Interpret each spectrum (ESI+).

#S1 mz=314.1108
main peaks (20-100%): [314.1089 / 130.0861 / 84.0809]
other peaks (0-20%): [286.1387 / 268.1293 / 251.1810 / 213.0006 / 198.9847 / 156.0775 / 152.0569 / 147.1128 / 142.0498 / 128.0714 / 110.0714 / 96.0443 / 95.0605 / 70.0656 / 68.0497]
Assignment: Fragments with one fitting formula: 130.0861 C6H12NO2+, 96.0443 C5H6NO+, 84.0809 C5H10N+. Elutes at 0.3 min.

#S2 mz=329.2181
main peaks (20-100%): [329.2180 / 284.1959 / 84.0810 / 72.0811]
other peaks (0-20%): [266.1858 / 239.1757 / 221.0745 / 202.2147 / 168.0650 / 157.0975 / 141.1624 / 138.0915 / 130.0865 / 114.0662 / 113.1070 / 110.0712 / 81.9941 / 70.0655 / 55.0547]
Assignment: Neutral losses: CH3NO to 284.1959. Fragment formulas: 157.0975 C7H13N2O2+, 84.0810 C5H10N+, 72.0811 C4H10N+. Composition C15H29N4O4+; not identified further. Class: Carboxylic acids and derivatives. Elutes at 0.3 min.
Possible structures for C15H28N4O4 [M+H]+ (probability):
  NC(CCCCN=CCC=NCCCCC(N)C(=O)O)C(=O)O (in silico), p=0.14
  NC(CCCCN1C=CN(CCCCC(N)C(=O)O)C1)C(=O)O, p=0.09
  CC(C=NCCCCC(N)C(=O)O)=NCCCCC(N)C(=O)O (in silico), p=0.05
  other, p=0.72

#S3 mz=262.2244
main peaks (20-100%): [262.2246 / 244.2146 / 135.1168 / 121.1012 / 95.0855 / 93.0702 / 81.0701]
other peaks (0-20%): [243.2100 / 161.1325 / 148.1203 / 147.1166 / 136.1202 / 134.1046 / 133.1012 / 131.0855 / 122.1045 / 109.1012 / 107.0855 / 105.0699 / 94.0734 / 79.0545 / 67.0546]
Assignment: Neutral losses: H2O to 244.2146. Composition C18H29O+; not identified further. The selected precursor is its M+1 isotope peak. Elutes at 5.3 min.

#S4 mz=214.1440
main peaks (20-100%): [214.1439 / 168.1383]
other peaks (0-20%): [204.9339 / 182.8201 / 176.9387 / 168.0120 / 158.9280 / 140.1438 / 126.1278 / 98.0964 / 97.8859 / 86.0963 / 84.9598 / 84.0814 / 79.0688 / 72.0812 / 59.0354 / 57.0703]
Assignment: Neutral losses: CH2O2 to 168.1383, C2H2O3 to 140.1438. C11H20NO3+; most likely C11H19NO3 as [M+H]+. No structure assigned. Class: Carboxylic acids and derivatives. Elutes at 3.2 min.
Possible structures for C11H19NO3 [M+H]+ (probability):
  4-methyl-2-[[(Z)-4-oxopent-2-en-2-yl]amino]pentanoic acid, CC(=O)C=C(C)NC(CC(C)C)C(=O)O, p=0.17
  CCC(C)C(NC(C)=CC(C)=O)C(=O)O (in silico), p=0.03
  other, p=0.80

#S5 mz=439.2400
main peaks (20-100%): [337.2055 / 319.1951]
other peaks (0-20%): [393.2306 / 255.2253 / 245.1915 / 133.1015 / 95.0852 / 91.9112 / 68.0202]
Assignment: Fragments with one fitting formula: 133.1015 C10H13+, 95.0852 C7H11+. Ranked ion formulas (unconfirmed): C26H32FN2O3+ 0.16. Elutes at 7.3 min.

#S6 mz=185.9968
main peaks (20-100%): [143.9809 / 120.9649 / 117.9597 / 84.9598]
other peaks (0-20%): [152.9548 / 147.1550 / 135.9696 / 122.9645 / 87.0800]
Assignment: Likely inorganic or metal-containing ion. Elutes at 11.9 min.

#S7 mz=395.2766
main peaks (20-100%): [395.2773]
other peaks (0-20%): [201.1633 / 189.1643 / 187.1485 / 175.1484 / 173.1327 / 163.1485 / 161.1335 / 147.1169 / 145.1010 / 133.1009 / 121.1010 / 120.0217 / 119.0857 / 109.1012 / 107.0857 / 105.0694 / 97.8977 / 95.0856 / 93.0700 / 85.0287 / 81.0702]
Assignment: Fragments with one fitting formula: 119.0857 C9H11+, 107.0857 C8H11+, 95.0856 C7H11+. Ranked ion formulas (unconfirmed): C27H39S+ 0.47. Elutes at 6.0 min.

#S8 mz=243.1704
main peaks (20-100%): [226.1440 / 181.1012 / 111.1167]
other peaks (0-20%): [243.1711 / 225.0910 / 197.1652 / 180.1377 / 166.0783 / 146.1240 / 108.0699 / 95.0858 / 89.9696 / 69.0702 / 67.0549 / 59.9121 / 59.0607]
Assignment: Neutral losses: NH3 to 226.1440. Fragments: 226.1440 C12H20NO3+, 111.1167 C8H15+. Ion formula probably C12H23N2O3+. Elutes at 3.5 min.

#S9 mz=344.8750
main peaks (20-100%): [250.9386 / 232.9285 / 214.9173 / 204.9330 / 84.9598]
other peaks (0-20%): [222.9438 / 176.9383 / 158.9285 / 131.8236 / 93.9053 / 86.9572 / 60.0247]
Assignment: Likely inorganic or metal-containing ion. Elutes at 12.1 min.

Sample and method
Source: Mus musculus
MS platform: Q Exactive
Material: feces
Time: day -1
Strain: C57BL/6N
Treatment: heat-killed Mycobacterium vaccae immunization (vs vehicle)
Latitude and longitude as deposited: 40.10 N, 107.25 W
Setting: chronic disruption of rhythms
Method: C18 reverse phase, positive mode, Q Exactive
Social defeat: SD
Dataset: ONR Primary - Stool
Keywords: GNPS, stool, sleep, metabolomics
